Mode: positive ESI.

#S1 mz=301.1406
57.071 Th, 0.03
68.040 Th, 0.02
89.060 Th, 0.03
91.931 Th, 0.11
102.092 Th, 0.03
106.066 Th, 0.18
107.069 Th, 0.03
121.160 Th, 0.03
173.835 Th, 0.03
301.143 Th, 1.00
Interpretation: Small ions: 106.066 C7H8N+, 89.060 C4H9O2+, 57.071 C4H9+. Retention time: 5.3 min.

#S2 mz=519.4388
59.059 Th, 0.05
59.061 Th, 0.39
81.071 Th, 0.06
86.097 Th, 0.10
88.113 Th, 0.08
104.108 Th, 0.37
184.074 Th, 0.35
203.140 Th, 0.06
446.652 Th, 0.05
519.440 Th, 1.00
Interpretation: Small ions: 104.108 C5H14NO+, 88.113 C5H14N+, 86.097 C5H12N+, 81.071 C6H9+, 59.061 C2H7N2+. Retention time: 5.3 min.

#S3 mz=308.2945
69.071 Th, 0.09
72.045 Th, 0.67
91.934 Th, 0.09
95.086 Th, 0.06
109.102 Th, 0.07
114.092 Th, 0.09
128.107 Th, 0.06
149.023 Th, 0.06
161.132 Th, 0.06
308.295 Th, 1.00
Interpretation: A weak lead: FA 18:2 amide of dimethylamine, C20H37NO, [M+H]+. Retention time: 5.3 min.
Peaks:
- 69.071 C5H9+
- 72.045 C3H6NO+
- 95.086 C7H11+
- 109.102 C8H13+ (loss of C12H25NO)
- 114.092 C6H12NO+ (loss of C14H26)
- 128.107 C7H14NO+ (loss of C13H24)
- 161.132 C12H17+ (loss of C8H21NO)
- 308.295 C20H38NO+ (precursor)

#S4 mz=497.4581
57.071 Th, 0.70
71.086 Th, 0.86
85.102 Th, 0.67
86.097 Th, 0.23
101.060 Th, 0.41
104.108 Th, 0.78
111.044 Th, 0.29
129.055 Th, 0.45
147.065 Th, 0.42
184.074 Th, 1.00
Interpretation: Small ions: 104.108 C5H14NO+, 86.097 C5H12N+, 85.102 C6H13+, 71.086 C5H11+, 57.071 C4H9+. Retention time: 5.3 min.

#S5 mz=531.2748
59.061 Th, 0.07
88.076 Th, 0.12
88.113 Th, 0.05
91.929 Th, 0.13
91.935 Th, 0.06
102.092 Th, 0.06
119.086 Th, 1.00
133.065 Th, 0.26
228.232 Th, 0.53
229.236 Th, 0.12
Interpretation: Small ions: 88.113 C5H14N+, 88.076 C4H10NO+, 59.061 C2H7N2+. Retention time: 5.4 min.

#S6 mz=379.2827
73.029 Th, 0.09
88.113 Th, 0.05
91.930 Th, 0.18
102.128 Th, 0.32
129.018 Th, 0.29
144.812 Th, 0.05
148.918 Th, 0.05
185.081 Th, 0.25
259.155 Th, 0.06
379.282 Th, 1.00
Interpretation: Best ion formula, uncertain: C23H39O4+. May be an in-source fragment. Retention time: 5.4 min.

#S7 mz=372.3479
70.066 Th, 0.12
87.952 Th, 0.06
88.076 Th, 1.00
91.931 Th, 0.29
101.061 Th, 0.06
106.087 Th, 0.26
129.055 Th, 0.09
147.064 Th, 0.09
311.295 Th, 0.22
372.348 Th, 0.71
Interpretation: Best ion formula, uncertain: C22H46NO3+. Retention time: 5.4 min.
Peaks:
- 70.066 C4H8N+
- 88.076 C4H10NO+
- 101.061 C5H9O2+
- 106.087 C4H12NO2+
- 129.055 C6H9O3+
- 311.295 C20H39O2+ (loss of C2H7NO)
- 372.348 C22H46NO3+ (precursor)
Chance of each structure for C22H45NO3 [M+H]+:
- N,N-bis(2-hydroxyethyl)octadecanamide, CCCCCCCCCCCCCCCCCC(=O)N(CCO)CCO, p=14%
- 2-(2-hydroxyethylamino)ethyl octadecanoate, CCCCCCCCCCCCCCCCCC(=O)OCCNCCO, p=4%
- not listed, p=82%

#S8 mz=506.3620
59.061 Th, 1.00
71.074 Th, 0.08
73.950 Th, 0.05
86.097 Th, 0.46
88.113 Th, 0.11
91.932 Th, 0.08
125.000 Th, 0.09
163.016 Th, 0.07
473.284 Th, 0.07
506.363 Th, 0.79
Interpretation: Best ion formula, uncertain: C26H53NO6P+. This scan alone may not settle the call. Retention time: 5.4 min.

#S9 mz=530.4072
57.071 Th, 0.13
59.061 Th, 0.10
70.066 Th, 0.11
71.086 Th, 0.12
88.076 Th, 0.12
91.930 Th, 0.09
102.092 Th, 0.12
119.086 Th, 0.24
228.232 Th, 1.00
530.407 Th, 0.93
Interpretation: Small ions: 88.076 C4H10NO+, 71.086 C5H11+, 70.066 C4H8N+, 59.061 C2H7N2+, 57.071 C4H9+. Tentative formulas, best first: C29H56NO7+ 0.22. Retention time: 5.4 min.

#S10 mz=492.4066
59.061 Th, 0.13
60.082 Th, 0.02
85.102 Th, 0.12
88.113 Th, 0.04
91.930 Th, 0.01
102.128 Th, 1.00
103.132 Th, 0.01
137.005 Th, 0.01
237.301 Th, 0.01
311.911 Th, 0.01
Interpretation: Best ion formula, uncertain: C30H54NO4+. Retention time: 5.5 min.
Peaks:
- 85.102 C6H13+
- 88.113 C5H14N+
- 102.128 C6H16N+

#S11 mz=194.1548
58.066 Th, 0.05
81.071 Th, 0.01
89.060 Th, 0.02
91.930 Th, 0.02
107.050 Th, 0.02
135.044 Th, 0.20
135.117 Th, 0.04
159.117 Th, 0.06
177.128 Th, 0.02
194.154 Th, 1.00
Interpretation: Likely formula C12H19NO ([M+H]+, ion C12H20NO+). Retention time: 5.5 min.

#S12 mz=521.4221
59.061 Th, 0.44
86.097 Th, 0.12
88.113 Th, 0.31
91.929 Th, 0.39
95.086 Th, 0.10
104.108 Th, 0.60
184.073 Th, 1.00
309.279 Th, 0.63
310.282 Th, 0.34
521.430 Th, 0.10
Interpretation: Small ions: 104.108 C5H14NO+, 95.086 C7H11+, 88.113 C5H14N+, 86.097 C5H12N+, 59.061 C2H7N2+. Retention time: 5.5 min.

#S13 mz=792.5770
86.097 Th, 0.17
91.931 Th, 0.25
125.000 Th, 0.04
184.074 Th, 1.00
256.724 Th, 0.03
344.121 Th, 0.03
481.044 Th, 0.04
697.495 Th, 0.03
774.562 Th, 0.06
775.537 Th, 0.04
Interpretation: Probably PC 34:1;O2, C42H82NO10P, as [M+H]+. Retention time: 5.5 min.
Peaks:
- 86.097 C5H12N+
- 125.000 C2H6O4P+
- 184.074 C5H15NO4P+
- 774.562 C42H81NO9P+ (loss of H2O)

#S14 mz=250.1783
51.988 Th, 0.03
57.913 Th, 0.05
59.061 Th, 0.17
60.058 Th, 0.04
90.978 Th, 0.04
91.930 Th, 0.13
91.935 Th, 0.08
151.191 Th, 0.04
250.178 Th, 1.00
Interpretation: The ion is C13H25NNaO2+. Another ion of the same compound would help confirm this. Retention time: 5.6 min.

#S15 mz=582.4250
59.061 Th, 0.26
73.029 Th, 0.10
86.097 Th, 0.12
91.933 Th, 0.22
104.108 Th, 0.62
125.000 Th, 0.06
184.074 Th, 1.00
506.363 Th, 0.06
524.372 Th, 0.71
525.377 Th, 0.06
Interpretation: Small ions: 104.108 C5H14NO+, 86.097 C5H12N+, 73.029 C3H5O2+, 59.061 C2H7N2+. Tentative formulas, best first: C35H56N3O4+ 0.10. Retention time: 5.6 min.

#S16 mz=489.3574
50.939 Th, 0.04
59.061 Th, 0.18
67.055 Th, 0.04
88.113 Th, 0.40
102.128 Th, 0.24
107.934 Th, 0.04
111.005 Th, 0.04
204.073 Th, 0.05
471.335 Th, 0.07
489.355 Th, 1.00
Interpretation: Best ion formula, uncertain: C28H50NaO5+. Another ion of the same compound would help confirm this. Retention time: 5.6 min.

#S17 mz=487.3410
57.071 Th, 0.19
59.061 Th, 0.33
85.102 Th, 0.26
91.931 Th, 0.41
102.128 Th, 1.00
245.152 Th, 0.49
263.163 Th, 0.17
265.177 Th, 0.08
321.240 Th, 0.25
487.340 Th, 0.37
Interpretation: Small ions: 102.128 C6H16N+, 85.102 C6H13+, 59.061 C2H7N2+, 57.071 C4H9+. Retention time: 5.6 min.

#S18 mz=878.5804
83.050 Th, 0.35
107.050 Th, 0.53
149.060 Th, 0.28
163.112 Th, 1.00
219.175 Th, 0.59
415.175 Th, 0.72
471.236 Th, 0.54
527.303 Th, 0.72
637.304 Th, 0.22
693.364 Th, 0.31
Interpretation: Likely formula C52H76O10 ([M+NH4]+, ion C52H80NO10+). Likely class: Benzene and substituted derivatives. Retention time: 5.6 min.
Peaks:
- 83.050 C5H7O+
- 107.050 C7H7O+
- 149.060 C9H9O2+
- 163.112 C11H15O+
- 219.175 C15H23O+
- 527.303 C31H43O7+
- 637.304 C36H45O10+
- 693.364 C40H53O10+ (loss of C12H27N)

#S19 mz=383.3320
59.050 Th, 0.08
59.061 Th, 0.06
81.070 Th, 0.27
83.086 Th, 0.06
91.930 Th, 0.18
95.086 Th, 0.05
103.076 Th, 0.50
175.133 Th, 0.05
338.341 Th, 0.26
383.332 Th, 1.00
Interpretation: Best ion formula, uncertain: C27H43O+. The call may need more than this one scan. Retention time: 5.6 min.

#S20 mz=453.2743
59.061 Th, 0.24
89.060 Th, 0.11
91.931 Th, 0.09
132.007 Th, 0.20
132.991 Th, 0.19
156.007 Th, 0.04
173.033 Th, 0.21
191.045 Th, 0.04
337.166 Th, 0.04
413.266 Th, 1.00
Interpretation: Small ions: 89.060 C4H9O2+, 59.061 C2H7N2+. Retention time: 5.7 min.

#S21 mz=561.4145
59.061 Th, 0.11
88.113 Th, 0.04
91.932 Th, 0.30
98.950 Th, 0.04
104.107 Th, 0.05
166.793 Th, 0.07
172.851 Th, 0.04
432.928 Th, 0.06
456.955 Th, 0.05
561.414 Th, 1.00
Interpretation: Small ions: 104.107 C5H14NO+, 88.113 C5H14N+, 59.061 C2H7N2+. Retention time: 5.7 min.

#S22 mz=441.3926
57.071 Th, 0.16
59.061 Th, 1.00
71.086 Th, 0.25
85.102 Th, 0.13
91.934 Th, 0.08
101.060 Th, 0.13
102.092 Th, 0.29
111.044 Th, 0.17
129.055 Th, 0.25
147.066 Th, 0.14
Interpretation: Likely formula C27H52O4 ([M+H]+, ion C27H53O4+). Retention time: 5.8 min.

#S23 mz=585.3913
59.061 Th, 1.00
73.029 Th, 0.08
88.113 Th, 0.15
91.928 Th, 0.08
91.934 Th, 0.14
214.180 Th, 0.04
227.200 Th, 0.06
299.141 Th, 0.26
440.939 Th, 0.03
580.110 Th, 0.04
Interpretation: Small ions: 88.113 C5H14N+, 73.029 C3H5O2+, 59.061 C2H7N2+. Retention time: 5.8 min.

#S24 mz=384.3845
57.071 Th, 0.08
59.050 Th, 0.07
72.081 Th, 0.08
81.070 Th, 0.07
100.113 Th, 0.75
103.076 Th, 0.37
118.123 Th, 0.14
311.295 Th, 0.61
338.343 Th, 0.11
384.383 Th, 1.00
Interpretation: Tentatively Diethylaminoethyl stearate, CCCCCCCCCCCCCCCCCC(=O)OCCN(CC)CC or a related isomer (C24H49NO2, [M+H]+). Likely class: Fatty Acyls. Retention time: 5.8 min.
Peaks:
- 57.071 C4H9+
- 59.050 C3H7O+
- 72.081 C4H10N+
- 81.070 C6H9+
- 100.113 C6H14N+
- 103.076 C5H11O2+
- 118.123 C6H16NO+
- 311.295 C20H39O2+ (loss of C4H11N)
- 338.343 C22H44NO+ (loss of C2H6O)
- 384.383 C24H50NO2+ (precursor)
Chance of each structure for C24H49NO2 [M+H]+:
- Diethylaminoethyl stearate, CCCCCCCCCCCCCCCCCC(=O)OCCN(CC)CC, p=59%
- not listed, p=41%

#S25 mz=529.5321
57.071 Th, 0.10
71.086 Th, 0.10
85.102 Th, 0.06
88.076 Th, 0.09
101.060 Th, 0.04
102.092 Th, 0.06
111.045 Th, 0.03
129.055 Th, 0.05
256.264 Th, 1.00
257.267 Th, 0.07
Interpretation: Small ions: 88.076 C4H10NO+, 85.102 C6H13+, 71.086 C5H11+, 57.071 C4H9+. Tentative formulas, best first: C32H69N2O3+ 0.45. Retention time: 5.8 min.

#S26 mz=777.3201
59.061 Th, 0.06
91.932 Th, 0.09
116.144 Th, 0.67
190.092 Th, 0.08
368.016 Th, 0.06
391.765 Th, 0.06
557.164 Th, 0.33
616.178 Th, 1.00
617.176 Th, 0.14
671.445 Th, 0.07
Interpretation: Small ions: 116.144 C7H18N+, 59.061 C2H7N2+. Retention time: 5.9 min.

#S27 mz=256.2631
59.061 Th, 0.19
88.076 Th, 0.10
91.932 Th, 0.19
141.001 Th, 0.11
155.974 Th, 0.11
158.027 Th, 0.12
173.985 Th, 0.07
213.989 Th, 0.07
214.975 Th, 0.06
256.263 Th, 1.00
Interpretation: Best ion formula, uncertain: C16H34NO+. This scan alone may not settle the call. Retention time: 5.9 min.

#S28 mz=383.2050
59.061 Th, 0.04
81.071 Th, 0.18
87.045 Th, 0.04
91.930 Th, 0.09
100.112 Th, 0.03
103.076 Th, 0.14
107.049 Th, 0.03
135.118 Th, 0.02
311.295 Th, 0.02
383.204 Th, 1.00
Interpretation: Likely Tributyl citrate, CCCCOC(=O)CC(O)(CC(=O)OCCCC)C(=O)OCCCC (C18H32O7, [M+Na]+). Likely class: Carboxylic acids and derivatives. Another ion of the same compound would help confirm this. Retention time: 5.9 min.
Peaks:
- 81.071 C6H9+
- 87.045 C4H7O2+
- 103.076 C5H11O2+ (piece *C(=O)OCCCC)
- 107.049 C7H7O+
- 135.118 C10H15+
- 383.204 C18H32NaO7+ (precursor)

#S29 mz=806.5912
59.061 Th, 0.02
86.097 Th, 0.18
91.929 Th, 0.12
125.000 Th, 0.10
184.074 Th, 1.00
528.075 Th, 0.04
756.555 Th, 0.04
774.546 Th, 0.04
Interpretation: A weak lead: PC 35:1;O2, C43H84NO10P, [M+H]+. Retention time: 6.0 min.
Peaks:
- 86.097 C5H12N+
- 125.000 C2H6O4P+
- 184.074 C5H15NO4P+

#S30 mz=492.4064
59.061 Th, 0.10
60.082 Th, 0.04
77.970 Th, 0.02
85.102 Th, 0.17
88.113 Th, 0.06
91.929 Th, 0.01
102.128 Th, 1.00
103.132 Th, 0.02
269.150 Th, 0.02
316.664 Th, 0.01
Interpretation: Best ion formula, uncertain: C30H54NO4+. Retention time: 6.0 min.
Peaks:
- 85.102 C6H13+

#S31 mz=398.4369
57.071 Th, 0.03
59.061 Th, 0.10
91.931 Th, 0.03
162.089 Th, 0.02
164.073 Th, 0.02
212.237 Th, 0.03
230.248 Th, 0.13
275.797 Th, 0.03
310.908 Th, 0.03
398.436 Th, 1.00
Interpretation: Small ions: 59.061 C2H7N2+, 57.071 C4H9+. Retention time: 6.0 min.

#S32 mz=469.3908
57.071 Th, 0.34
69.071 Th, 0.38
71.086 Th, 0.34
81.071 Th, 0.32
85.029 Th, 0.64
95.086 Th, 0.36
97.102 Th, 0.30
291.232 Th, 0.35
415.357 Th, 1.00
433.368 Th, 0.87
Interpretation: Best ion formula, uncertain: C28H53O5+. This scan alone may not settle the call. Retention time: 6.0 min.
Peaks:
- 57.071 C4H9+
- 69.071 C5H9+
- 71.086 C5H11+
- 81.071 C6H9+
- 85.029 C4H5O2+
- 95.086 C7H11+
- 97.102 C7H13+
- 415.357 C28H47O2+ (loss of 3 H2O)
- 433.368 C28H49O3+ (loss of 2 H2O)

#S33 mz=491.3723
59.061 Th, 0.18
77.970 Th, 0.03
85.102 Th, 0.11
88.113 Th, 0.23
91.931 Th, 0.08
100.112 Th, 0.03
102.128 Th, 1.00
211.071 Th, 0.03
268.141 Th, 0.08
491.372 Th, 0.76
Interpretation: Best ion formula, uncertain: C28H52NaO5+. Another ion of the same compound would help confirm this. Some main peaks are unassigned, so the spectrum may be mixed. Retention time: 6.0 min.

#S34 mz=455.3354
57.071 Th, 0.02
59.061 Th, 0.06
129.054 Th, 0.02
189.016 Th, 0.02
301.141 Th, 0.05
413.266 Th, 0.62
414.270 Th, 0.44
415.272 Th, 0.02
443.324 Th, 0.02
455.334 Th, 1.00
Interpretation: Best ion formula, uncertain: C24H48NaO6+. Another ion of the same compound would help confirm this. Some main peaks are unassigned, so the spectrum may be mixed. Retention time: 6.1 min.

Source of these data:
Sample origin: Homo sapiens
Mass spectrometer: Q-Exactive
Preparation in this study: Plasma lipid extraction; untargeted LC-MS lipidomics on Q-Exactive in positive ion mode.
Method: positive mode LC-MS, Q-Exactive
Material: plasma
Clinical group: early-stage lung cancer
Data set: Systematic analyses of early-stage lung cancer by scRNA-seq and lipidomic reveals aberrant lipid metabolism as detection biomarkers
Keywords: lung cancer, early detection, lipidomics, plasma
